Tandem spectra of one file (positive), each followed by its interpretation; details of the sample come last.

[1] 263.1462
strong (>30%): 263.1461 [C8H19N6O4+ (precursor)] 246.1195 [C8H16N5O4+ loss of NH3] 221.1244 [C7H17N4O4+ loss of CH2N2] 204.0979 [C7H14N3O4+ loss of CH5N3]
medium (5-30%): 186.0873 [C7H12N3O3+ loss of CH7N3O] 144.0653
weak (<5%): 203.1128 [C7H15N4O3+ loss of CH4N2O] 185.1552 179.1022 [C6H15N2O4+ loss of C2H4N4] 151.0501 126.0550 98.0602 [C5H8NO+ loss of C3H11N5O3] 81.0336
Identity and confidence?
[M+H]+ of C8H18N6O4; a weak lead is Streptidine, NC(N)=NC1C(O)C(O)C(O)C(N=C(N)N)C1O or something close to it. Class: Organooxygen compounds. Estimated probability 0.51. Eluted at 1.7 min.
Chance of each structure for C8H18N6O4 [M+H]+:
  Streptidine, NC(N)=NC1C(O)C(O)C(O)C(N=C(N)N)C1O (33%)
  NN=CNC1C(O)C(O)C(O)C(N=C(N)N)C1O (5%)
  other (62%)

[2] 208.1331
strong (>30%): 208.1331 [C12H18NO2+ (precursor)] 149.0597 [C9H9O2+ loss of C3H9N]
medium (5-30%): 203.9384 184.9699 174.9846 156.9731 143.9972 107.0491 [C7H7O+ loss of C5H11NO] 105.0699 [C8H9+ loss of C4H9NO2] 84.9598
Identity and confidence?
Ion formula probably C12H18NO2+. This spectrum alone may not be enough to confirm it. Estimated probability 0.74. Eluted at 1.7 min.
Chance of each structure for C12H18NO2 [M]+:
  Benzoylcholine, C[N+](C)(C)CCOC(=O)c1ccccc1 (14%)
  other (86%)

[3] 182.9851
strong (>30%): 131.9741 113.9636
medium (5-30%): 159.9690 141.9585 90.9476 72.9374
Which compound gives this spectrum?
Likely inorganic or metal-containing ion. Estimated probability 0.80. Eluted at 1.7 min.

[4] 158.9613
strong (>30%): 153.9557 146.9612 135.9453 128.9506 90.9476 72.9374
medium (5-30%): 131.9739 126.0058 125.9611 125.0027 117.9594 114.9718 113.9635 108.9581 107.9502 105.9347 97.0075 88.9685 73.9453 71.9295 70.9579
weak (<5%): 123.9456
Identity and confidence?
Likely inorganic or metal-containing ion. Estimated probability 0.80. Eluted at 1.7 min.

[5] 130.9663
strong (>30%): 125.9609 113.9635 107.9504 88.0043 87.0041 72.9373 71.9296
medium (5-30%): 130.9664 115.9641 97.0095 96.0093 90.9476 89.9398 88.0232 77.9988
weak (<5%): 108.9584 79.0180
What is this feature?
Probably not a sample metabolite as such: iron adduct ion, FeC2H5NO2+. Estimated probability 0.97. Eluted at 1.8 min.

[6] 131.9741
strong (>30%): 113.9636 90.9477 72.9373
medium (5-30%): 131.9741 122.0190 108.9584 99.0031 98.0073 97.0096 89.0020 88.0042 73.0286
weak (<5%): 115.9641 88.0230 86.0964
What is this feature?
Probably not a sample metabolite as such: iron adduct ion, FeC2H6NO2+. Estimated probability 0.97. Eluted at 1.8 min.

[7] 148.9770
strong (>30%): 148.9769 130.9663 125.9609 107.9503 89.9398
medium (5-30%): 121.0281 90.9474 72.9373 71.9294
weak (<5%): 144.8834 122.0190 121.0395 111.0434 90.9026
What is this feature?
Likely inorganic or metal-containing ion. Estimated probability 0.80. Eluted at 1.8 min.

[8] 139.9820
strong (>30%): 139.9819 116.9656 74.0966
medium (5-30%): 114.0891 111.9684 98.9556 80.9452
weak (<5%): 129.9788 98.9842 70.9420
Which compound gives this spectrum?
Likely inorganic or metal-containing ion. Estimated probability 0.80. Eluted at 1.9 min.

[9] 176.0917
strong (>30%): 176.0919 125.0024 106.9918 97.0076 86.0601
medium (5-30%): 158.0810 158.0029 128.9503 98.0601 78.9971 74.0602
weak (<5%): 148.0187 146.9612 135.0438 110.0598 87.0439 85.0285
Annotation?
Ion formula C7H14NO4+; adduct and structure open. Some main peaks are unassigned, so the spectrum may be mixed. Eluted at 1.9 min.

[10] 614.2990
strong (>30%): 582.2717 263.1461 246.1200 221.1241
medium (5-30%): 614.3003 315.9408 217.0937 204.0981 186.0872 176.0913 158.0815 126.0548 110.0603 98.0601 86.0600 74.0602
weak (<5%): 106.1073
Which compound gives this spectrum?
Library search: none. Formula: undetermined. Neutral losses: CH4O to 582.2717. Eluted at 2.0 min.

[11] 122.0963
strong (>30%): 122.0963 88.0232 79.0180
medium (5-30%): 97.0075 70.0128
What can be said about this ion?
Ion formula probably C8H12N+. This spectrum alone may not be enough to confirm it. Some main peaks are unassigned, so the spectrum may be mixed. Eluted at 2.0 min.

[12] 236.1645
strong (>30%): 236.1644 [C14H22NO2+ (precursor)] 100.1121 [C6H14N+ loss of C8H8O2] 86.0965 [C5H12N+ loss of C9H10O2]
medium (5-30%): 229.7707 213.9210 177.0547 135.0441 [C8H7O2+ loss of C6H15N] 101.1198
weak (<5%): 126.8892
Which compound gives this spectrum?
Tentatively (4-carboxyphenyl)methyl-triethylazanium, CC[N+](CC)(CC)Cc1ccc(C(=O)O)cc1 (C14H22NO2, [M]+). Estimated probability 0.51. Eluted at 2.2 min.
Chance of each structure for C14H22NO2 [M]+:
  (4-carboxyphenyl)methyl-triethylazanium, CC[N+](CC)(CC)Cc1ccc(C(=O)O)cc1 (51%)
  other (49%)

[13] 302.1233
strong (>30%): 302.1233 [C13H20NO7+ (precursor)] 236.0913 [C12H14NO4+ loss of CH6O3]
medium (5-30%): 266.1023 [C13H16NO5+ loss of 2 H2O] 184.0967 [C9H14NO3+ loss of C4H6O4] 182.0811 [C9H12NO3+ loss of C4H8O4] 164.0704 [C9H10NO2+ loss of C4H10O5] 140.0704 [C7H10NO2+ loss of C6H10O5] 126.0551 [C6H8NO2+ loss of C7H12O5] 98.0601 [C5H8NO+] 97.0521
weak (<5%): 278.8964 278.7238 278.1460 217.0944 208.0959 [C11H14NO3+ loss of C2H6O4] 194.0800 180.0650 [C9H10NO3+ loss of C4H10O4] 152.0706 [C8H10NO2+ loss of C5H10O5] 106.1365 97.0284 [C5H5O2+] 82.1104 79.9825
What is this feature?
Ion formula probably C13H20NO7+. Estimated probability 0.61. Eluted at 2.2 min.

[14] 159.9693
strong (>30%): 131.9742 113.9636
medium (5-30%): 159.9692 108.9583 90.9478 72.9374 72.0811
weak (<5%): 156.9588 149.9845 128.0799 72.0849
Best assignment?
Likely inorganic or metal-containing ion. Estimated probability 0.80. Eluted at 2.3 min.

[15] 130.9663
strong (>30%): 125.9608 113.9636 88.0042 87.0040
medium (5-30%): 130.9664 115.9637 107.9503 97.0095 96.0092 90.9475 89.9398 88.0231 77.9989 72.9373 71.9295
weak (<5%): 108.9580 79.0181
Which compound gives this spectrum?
Probably not a sample metabolite as such: iron adduct ion, FeC2H5NO2+. Estimated probability 0.97. Eluted at 2.3 min.

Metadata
Instrument: Q Exactive
Study design: Validation of annotations of leucinostatins and streptomycins in culture extracts of a fungal symbiont (Penicillium/Ampelomyces). Authentic compounds were co-injected with the extract, with blank injections between samples.
Preparation in this study: Fungal mycelium culture extract, LC-MS/MS on Q Exactive with Scherzo column and inclusion list for leucinostatins and streptomycins; inter-sample blank injections.
Sample: run type: standard; method: Q Exactive, Scherzo column
Project: Fungal symbiont annotation validation
Tags: Fungal symbiont
